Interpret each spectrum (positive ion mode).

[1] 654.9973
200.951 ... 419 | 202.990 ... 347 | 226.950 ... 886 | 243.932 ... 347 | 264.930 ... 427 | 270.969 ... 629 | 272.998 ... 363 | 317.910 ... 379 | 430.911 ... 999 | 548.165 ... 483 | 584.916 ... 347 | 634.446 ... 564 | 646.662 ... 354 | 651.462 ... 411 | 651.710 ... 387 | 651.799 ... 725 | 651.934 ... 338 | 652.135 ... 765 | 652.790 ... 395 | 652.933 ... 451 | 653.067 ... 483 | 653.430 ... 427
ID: Likely inorganic or metal-containing ion. RT 10.0 min.

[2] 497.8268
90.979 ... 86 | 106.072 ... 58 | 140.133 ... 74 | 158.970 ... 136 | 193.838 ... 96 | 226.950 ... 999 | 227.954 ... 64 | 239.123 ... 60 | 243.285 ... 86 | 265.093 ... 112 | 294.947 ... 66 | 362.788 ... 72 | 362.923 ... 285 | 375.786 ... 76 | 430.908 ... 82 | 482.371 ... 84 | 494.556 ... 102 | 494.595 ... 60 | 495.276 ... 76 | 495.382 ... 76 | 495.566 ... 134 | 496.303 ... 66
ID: Likely inorganic or metal-containing ion. RT 9.5 min.

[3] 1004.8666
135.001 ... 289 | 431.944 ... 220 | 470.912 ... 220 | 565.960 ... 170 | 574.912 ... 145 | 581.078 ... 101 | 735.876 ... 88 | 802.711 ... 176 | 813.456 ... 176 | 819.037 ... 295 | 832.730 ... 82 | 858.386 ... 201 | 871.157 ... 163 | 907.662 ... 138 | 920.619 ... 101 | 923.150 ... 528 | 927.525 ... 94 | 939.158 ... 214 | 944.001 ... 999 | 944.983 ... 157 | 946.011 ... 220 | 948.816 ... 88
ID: Tentative composition C65H114NO6+. Much of the strong signal is not assigned to this ion. RT 1.5 min.

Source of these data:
Source: Homo sapiens
Acquired on: maXis
Preparation in this study: Moist swabs (50% ethanol), extracted in ethanol-water (1:1); reverse-phase C18 LC, ESI positive, Bruker maXis Impact MS/MS.
Study design: Skin swabs from many body sites of two healthy volunteers were analysed by LC-MS/MS to map the molecular composition of the skin surface in 3D. Beauty products used by the subjects and blanks are also included.
Clinical group: healthy
Method: electrospray ionization (positive), C18 reverse phase, maXis Impact
Material: skin swab
Extract: ethanol-water (1:1)
Data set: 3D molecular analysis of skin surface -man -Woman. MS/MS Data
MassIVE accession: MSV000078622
